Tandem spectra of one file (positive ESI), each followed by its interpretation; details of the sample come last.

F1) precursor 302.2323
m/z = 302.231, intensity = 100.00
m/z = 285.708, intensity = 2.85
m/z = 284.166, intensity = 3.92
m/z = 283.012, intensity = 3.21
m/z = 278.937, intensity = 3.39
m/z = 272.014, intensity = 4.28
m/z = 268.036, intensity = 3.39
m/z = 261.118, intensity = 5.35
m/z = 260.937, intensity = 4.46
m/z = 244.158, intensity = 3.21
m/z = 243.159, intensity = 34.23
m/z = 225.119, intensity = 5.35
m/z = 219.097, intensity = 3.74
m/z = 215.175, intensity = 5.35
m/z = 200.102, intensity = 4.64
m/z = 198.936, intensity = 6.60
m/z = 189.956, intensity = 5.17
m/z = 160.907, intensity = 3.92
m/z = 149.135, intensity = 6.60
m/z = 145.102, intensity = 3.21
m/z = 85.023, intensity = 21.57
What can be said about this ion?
Ion formula C16H32NO4+; adduct and structure open. A better scan would help confirm this. RT = 3.2 min

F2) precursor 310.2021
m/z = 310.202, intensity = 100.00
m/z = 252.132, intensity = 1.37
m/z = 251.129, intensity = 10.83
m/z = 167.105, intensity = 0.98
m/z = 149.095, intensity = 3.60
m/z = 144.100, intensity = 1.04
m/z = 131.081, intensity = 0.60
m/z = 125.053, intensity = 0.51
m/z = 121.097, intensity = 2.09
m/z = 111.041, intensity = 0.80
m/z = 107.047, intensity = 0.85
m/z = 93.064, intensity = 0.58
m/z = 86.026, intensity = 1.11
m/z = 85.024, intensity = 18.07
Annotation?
Best ion formula, uncertain: C17H28NO4+. A better scan would help confirm this. RT = 3.1 min

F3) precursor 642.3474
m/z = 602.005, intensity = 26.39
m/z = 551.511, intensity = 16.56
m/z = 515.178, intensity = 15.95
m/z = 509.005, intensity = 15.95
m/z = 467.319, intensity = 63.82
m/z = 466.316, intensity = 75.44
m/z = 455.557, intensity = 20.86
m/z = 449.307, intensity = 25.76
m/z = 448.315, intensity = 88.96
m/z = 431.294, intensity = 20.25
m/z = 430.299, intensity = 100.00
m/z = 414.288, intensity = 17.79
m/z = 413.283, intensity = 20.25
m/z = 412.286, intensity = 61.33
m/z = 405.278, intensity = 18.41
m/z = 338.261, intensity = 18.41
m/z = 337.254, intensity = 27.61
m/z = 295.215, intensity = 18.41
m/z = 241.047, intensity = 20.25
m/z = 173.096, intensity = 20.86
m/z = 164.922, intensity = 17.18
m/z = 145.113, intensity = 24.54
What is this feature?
Best ion formula, uncertain: C32H52NO12+. RT = 3.2 min.
Candidates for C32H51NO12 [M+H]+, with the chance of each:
CC(CCC(=O)NCC(=O)O)C1CCC2C3C(O)CC4CC(OC5OC(C(=O)O)C(O)C(O)C5O)CCC4(C)C3CC(O)C12C: 0.23
CC(CCC(=O)NCC(=O)O)C1CCC2C3CCC4CC(OC5OC(C(=O)O)C(O)C(O)C5O)CC(O)C4(C)C3CC(O)C12C: 0.04
not listed: 0.73
Fragment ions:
173.096 C12H13O+
241.047 C14H9O4+
413.283 C30H37O+
414.288 C22H40NO6+
466.316 C26H44NO6+
467.319 C23H47O9+

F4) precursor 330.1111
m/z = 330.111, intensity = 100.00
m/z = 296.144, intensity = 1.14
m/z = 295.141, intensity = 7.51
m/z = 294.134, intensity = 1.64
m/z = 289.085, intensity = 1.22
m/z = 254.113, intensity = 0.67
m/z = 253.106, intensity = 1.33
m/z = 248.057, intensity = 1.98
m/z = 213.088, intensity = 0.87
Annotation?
Best ion formula, uncertain: C16H17ClN5O+. RT = 3.1 min.
Fragment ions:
248.057 C12H11ClN3O+
253.106 C14H13N4O+
289.085 C14H14ClN4O+
294.134 C16H16N5O+
330.111 precursor

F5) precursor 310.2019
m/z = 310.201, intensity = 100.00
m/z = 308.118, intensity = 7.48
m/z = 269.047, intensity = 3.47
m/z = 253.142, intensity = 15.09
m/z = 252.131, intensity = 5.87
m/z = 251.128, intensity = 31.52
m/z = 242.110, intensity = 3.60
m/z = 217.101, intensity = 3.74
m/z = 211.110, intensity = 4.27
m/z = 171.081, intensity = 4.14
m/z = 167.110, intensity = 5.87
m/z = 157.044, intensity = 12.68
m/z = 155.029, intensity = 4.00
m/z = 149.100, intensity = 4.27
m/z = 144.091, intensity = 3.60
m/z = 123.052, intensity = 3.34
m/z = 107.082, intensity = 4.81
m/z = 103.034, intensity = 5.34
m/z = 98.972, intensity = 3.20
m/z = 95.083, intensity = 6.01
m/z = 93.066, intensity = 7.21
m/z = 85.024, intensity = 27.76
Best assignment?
Best ion formula, uncertain: C17H28NO4+. RT = 3.1 min

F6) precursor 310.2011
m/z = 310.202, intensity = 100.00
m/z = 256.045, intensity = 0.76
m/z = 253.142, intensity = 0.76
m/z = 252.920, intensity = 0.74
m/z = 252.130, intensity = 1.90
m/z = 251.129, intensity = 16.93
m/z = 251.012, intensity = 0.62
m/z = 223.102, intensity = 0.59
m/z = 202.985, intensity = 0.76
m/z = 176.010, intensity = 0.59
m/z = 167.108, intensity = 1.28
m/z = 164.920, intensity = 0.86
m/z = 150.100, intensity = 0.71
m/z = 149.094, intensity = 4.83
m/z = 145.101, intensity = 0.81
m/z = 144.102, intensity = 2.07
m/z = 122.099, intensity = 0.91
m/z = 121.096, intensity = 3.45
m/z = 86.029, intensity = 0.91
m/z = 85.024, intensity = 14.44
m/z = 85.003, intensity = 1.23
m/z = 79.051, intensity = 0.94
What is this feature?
Tentatively the lipid CAR 10:3 (C17H27NO4, [M+H]+). RT = 3.1 min.
Fragment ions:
144.102 C7H14NO2+
145.101 C11H13+
149.094 C10H13O+
251.129 C14H19O4+
253.142 C14H21O4+
310.202 precursor

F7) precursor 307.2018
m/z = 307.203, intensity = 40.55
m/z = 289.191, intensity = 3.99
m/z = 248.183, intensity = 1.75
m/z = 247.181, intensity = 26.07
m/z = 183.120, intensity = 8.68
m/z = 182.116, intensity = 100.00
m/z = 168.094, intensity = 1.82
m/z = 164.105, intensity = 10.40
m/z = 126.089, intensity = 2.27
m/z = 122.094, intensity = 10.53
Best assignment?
C17H27N2O3+; most likely C17H26N2O3 as [M+H]+. No structure assigned. RT = 3.2 min.
Fragment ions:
164.105 C10H14NO+
182.116 C10H16NO2+
247.181 C15H23N2O+

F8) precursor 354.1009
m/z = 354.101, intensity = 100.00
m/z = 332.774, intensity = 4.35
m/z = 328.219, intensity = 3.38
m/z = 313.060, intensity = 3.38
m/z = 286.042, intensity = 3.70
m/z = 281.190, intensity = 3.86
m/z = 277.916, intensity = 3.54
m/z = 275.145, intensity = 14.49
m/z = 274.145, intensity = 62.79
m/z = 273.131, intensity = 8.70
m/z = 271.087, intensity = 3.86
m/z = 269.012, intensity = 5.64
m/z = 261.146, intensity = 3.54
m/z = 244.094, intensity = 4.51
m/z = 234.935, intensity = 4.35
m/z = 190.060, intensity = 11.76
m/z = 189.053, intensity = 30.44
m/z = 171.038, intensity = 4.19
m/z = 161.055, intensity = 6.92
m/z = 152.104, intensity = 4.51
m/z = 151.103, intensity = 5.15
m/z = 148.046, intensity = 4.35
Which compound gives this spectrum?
Mass differences fit SO3 to 274.145. Low-mass fragments fit 171.038 C6H7N2O4+. Formula: undetermined. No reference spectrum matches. RT = 3.1 min

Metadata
Sample origin: Homo sapiens
Mass spectrometer: maXis
Sample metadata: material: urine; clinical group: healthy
Project: DrugMetabolism
MassIVE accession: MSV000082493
